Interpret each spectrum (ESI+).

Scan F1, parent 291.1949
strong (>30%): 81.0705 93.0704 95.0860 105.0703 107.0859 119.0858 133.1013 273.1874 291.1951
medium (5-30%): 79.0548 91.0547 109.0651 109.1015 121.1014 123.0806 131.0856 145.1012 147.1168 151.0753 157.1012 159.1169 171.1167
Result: Ion formula C18H27O3+; adduct and structure open. Elutes at 528 s.
Annotated peaks: 291.1951 = C18H27O3+ (precursor) | 171.1167 = C13H15+ | 159.1169 = C12H15+ | 157.1012 = C12H13+ | 151.0753 = C9H11O2+ | 147.1168 = C11H15+ | 119.0858 = C9H11+ | 109.1015 = C8H13+ | 109.0651 = C7H9O+ | 107.0859 = C8H11+ | 105.0703 = C8H9+ | 95.0860 = C7H11+ | 93.0704 = C7H9+ | 91.0547 = C7H7+ | 81.0705 = C6H9+ | 79.0548 = C6H7+

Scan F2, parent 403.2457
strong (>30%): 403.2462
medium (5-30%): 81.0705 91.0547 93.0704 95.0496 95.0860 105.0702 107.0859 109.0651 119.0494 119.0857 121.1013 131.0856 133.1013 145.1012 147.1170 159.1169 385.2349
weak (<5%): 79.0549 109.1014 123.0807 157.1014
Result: Formula candidates: C22H36NaO5+ (score 0.23, explains 95%). Mass differences fit H2O to 385.2349. By mass alone: 159.1169 C12H15+, 157.1014 C12H13+, 147.1170 C11H15+, 119.0857 C9H11+, 109.1014 C8H13+, 109.0651 C7H9O+, 107.0859 C8H11+, 105.0702 C8H9+, 95.0860 C7H11+, 95.0496 C6H7O+, 93.0704 C7H9+, 91.0547 C7H7+. Commonly read as 91.0547 (benzyl or tropylium), though other structures fit. Elutes at 528 s.

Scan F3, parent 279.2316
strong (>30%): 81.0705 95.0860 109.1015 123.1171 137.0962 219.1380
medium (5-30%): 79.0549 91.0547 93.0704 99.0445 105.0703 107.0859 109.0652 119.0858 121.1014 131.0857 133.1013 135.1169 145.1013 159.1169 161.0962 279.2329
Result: Probably FA 18:3, C18H30O2, as [M+H]+. Elutes at 534 s.
Annotated peaks: 279.2329 = C18H31O2+ (precursor) | 137.0962 = C9H13O+ | 135.1169 = C10H15+ | 123.1171 = C9H15+ | 119.0858 = C9H11+ | 109.1015 = C8H13+ | 109.0652 = C7H9O+ | 107.0859 = C8H11+ | 105.0703 = C8H9+ | 99.0445 = C5H7O2+ | 95.0860 = C7H11+ | 93.0704 = C7H9+ | 91.0547 = C7H7+ | 81.0705 = C6H9+ | 79.0549 = C6H7+

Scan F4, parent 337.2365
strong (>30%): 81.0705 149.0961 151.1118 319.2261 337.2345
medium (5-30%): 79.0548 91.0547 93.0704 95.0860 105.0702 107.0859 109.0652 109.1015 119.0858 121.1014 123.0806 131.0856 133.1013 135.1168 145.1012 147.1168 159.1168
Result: Mass differences fit H2O to 319.2261. By mass alone: 159.1168 C12H15+, 151.1118 C10H15O+, 149.0961 C10H13O+, 147.1168 C11H15+, 135.1168 C10H15+, 119.0858 C9H11+, 109.1015 C8H13+, 109.0652 C7H9O+, 107.0859 C8H11+, 105.0702 C8H9+, 95.0860 C7H11+, 93.0704 C7H9+, 91.0547 C7H7+, 81.0705 C6H9+, 79.0548 C6H7+. Commonly read as 91.0547 (benzyl or tropylium), though other structures fit. Elutes at 539 s.

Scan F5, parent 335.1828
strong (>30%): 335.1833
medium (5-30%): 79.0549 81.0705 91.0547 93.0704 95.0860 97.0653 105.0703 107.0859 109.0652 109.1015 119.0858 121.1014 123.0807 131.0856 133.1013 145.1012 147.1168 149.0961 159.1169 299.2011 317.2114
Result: Tentative composition C17H28NaO5+. Elutes at 544 s.
Annotated peaks: 335.1833 = C17H28NaO5+ (precursor) | 159.1169 = C12H15+ | 149.0961 = C10H13O+ | 147.1168 = C11H15+ | 119.0858 = C9H11+ | 109.1015 = C8H13+ | 109.0652 = C7H9O+ | 107.0859 = C8H11+ | 105.0703 = C8H9+ | 97.0653 = C6H9O+ | 95.0860 = C7H11+ | 93.0704 = C7H9+ | 91.0547 = C7H7+ | 81.0705 = C6H9+ | 79.0549 = C6H7+

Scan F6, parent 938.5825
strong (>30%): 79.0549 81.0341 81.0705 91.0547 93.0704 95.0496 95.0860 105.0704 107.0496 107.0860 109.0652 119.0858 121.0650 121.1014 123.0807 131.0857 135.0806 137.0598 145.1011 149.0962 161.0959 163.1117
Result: Ion C50H84NO15+, likely [M+NH4]+ of C50H80O15; structure open. Elutes at 545 s.
Annotated peaks: 163.1117 = C11H15O+ | 161.0959 = C11H13O+ | 149.0962 = C10H13O+ | 137.0598 = C8H9O2+ | 135.0806 = C9H11O+ | 121.0650 = C8H9O+ | 119.0858 = C9H11+ | 109.0652 = C7H9O+ | 107.0860 = C8H11+ | 107.0496 = C7H7O+ | 105.0704 = C8H9+ | 95.0860 = C7H11+ | 95.0496 = C6H7O+ | 93.0704 = C7H9+ | 91.0547 = C7H7+ | 81.0705 = C6H9+ | 81.0341 = C5H5O+ | 79.0549 = C6H7+

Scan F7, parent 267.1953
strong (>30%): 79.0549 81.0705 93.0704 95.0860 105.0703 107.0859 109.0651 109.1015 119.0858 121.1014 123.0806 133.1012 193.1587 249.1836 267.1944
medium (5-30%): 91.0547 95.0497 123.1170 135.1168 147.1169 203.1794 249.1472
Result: Ion C16H27O3+, likely [M+H]+ of C16H26O3; structure open. Elutes at 545 s.
Annotated peaks: 267.1944 = C16H27O3+ (precursor) | 203.1794 = C15H23+ | 193.1587 = C13H21O+ | 147.1169 = C11H15+ | 135.1168 = C10H15+ | 123.1170 = C9H15+ | 119.0858 = C9H11+ | 109.1015 = C8H13+ | 109.0651 = C7H9O+ | 107.0859 = C8H11+ | 105.0703 = C8H9+ | 95.0860 = C7H11+ | 95.0497 = C6H7O+ | 93.0704 = C7H9+ | 91.0547 = C7H7+ | 81.0705 = C6H9+ | 79.0549 = C6H7+
Candidates for C16H26O3 [M+H]+, with the chance of each: 18% 9-(5-propylfuran-2-yl)nonanoic acid, CCCc1ccc(CCCCCCCCC(=O)O)o1 | 13% 5-Butyl-2-furanoctanoic acid, CCCCc1ccc(CCCCCCCC(=O)O)o1 | 69% none of these

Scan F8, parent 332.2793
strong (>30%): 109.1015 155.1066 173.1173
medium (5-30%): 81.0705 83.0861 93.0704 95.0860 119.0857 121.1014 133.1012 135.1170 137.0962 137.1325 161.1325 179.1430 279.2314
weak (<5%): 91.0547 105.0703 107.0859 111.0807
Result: Ion C18H38NO4+, likely [M+NH4]+ of C18H34O4; structure open. Class: Fatty Acyls. Elutes at 545 s.
Annotated peaks: 279.2314 = C18H31O2+ | 179.1430 = C12H19O+ | 173.1173 = C9H17O3+ | 161.1325 = C12H17+ | 155.1066 = C9H15O2+ | 137.1325 = C10H17+ | 137.0962 = C9H13O+ | 135.1170 = C10H15+ | 119.0857 = C9H11+ | 109.1015 = C8H13+ | 107.0859 = C8H11+ | 105.0703 = C8H9+ | 95.0860 = C7H11+ | 93.0704 = C7H9+ | 83.0861 = C6H11+ | 81.0705 = C6H9+

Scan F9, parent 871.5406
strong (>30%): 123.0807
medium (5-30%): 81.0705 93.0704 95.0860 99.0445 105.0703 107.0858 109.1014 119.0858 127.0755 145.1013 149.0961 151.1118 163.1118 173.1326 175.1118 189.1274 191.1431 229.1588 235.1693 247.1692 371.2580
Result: By mass alone: 173.1326 C13H17+, 163.1118 C11H15O+, 151.1118 C10H15O+, 149.0961 C10H13O+, 127.0755 C7H11O2+, 119.0858 C9H11+, 109.1014 C8H13+, 107.0858 C8H11+, 105.0703 C8H9+, 99.0445 C5H7O2+, 95.0860 C7H11+, 93.0704 C7H9+. Elutes at 548 s.

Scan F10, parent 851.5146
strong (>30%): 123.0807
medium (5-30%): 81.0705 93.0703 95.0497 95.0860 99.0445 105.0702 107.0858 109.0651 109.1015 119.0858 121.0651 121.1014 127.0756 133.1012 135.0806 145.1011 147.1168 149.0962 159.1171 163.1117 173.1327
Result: Tentative composition C46H75O14+. Elutes at 555 s.
Annotated peaks: 173.1327 = C13H17+ | 163.1117 = C11H15O+ | 159.1171 = C12H15+ | 149.0962 = C10H13O+ | 147.1168 = C11H15+ | 135.0806 = C9H11O+ | 127.0756 = C7H11O2+ | 121.0651 = C8H9O+ | 119.0858 = C9H11+ | 109.1015 = C8H13+ | 109.0651 = C7H9O+ | 107.0858 = C8H11+ | 105.0702 = C8H9+ | 99.0445 = C5H7O2+ | 95.0860 = C7H11+ | 95.0497 = C6H7O+ | 93.0703 = C7H9+ | 81.0705 = C6H9+

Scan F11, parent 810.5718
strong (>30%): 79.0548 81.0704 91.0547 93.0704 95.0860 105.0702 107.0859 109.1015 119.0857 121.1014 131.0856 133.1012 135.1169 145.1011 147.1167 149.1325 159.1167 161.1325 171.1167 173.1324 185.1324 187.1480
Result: By mass alone: 173.1324 C13H17+, 171.1167 C13H15+, 161.1325 C12H17+, 159.1167 C12H15+, 149.1325 C11H17+, 147.1167 C11H15+, 135.1169 C10H15+, 119.0857 C9H11+, 109.1015 C8H13+, 107.0859 C8H11+, 105.0702 C8H9+, 95.0860 C7H11+, 93.0704 C7H9+, 91.0547 C7H7+, 81.0704 C6H9+, 79.0548 C6H7+. Commonly read as 91.0547 (benzyl or tropylium), though other structures fit. Elutes at 557 s.

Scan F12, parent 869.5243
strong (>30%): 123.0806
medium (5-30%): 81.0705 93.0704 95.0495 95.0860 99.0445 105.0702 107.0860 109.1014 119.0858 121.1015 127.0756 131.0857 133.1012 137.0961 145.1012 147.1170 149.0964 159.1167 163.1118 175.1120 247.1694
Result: Tentative composition C46H77O15+. Another ion of the same compound would help confirm this. Elutes at 558 s.
Annotated peaks: 247.1694 = C16H23O2+ | 175.1120 = C12H15O+ | 163.1118 = C11H15O+ | 159.1167 = C12H15+ | 149.0964 = C10H13O+ | 147.1170 = C11H15+ | 137.0961 = C9H13O+ | 127.0756 = C7H11O2+ | 119.0858 = C9H11+ | 109.1014 = C8H13+ | 107.0860 = C8H11+ | 105.0702 = C8H9+ | 99.0445 = C5H7O2+ | 95.0860 = C7H11+ | 95.0495 = C6H7O+ | 93.0704 = C7H9+ | 81.0705 = C6H9+

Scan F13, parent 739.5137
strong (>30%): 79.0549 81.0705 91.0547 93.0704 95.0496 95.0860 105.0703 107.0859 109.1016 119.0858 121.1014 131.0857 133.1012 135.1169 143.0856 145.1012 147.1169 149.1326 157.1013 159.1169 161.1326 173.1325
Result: Formula candidates: C45H71O8+ (score 0.75, explains 100%). Top candidate: [M+H]+ of C45H70O8. Under C45H71O8+: fragment formulas: 173.1325 C13H17+, 161.1326 C12H17+, 159.1169 C12H15+, 157.1013 C12H13+, 149.1326 C11H17+, 147.1169 C11H15+, 143.0856 C11H11+, 135.1169 C10H15+, 119.0858 C9H11+, 109.1016 C8H13+, 107.0859 C8H11+, 105.0703 C8H9+, 95.0860 C7H11+, 95.0496 C6H7O+, 93.0704 C7H9+, 91.0547 C7H7+, 81.0705 C6H9+, 79.0549 C6H7+. Elutes at 558 s.

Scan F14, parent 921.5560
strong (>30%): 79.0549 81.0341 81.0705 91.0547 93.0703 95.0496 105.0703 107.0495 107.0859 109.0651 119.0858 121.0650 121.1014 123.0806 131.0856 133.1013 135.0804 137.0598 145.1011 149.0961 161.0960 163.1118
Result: Tentative composition C50H81O15+. Elutes at 559 s.
Annotated peaks: 163.1118 = C11H15O+ | 161.0960 = C11H13O+ | 149.0961 = C10H13O+ | 137.0598 = C8H9O2+ | 135.0804 = C9H11O+ | 121.0650 = C8H9O+ | 119.0858 = C9H11+ | 109.0651 = C7H9O+ | 107.0859 = C8H11+ | 107.0495 = C7H7O+ | 105.0703 = C8H9+ | 95.0496 = C6H7O+ | 93.0703 = C7H9+ | 91.0547 = C7H7+ | 81.0705 = C6H9+ | 81.0341 = C5H5O+ | 79.0549 = C6H7+

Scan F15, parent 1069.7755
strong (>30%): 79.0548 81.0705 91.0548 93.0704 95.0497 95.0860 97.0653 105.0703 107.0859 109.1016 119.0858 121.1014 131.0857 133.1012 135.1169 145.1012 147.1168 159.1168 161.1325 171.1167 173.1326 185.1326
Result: By mass alone: 173.1326 C13H17+, 171.1167 C13H15+, 161.1325 C12H17+, 159.1168 C12H15+, 147.1168 C11H15+, 135.1169 C10H15+, 119.0858 C9H11+, 109.1016 C8H13+, 107.0859 C8H11+, 105.0703 C8H9+, 97.0653 C6H9O+, 95.0860 C7H11+, 95.0497 C6H7O+, 93.0704 C7H9+, 91.0548 C7H7+, 81.0705 C6H9+, 79.0548 C6H7+. Commonly read as 91.0548 (benzyl or tropylium), though other structures fit. Elutes at 559 s.

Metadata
Source given for the study: environmental samples
Mass spectrometer: Q Exactive
Extract: PPL solid-phase extraction
Setting: sea foam
Method: positive mode
Material: seawater dissolved organic matter
Study: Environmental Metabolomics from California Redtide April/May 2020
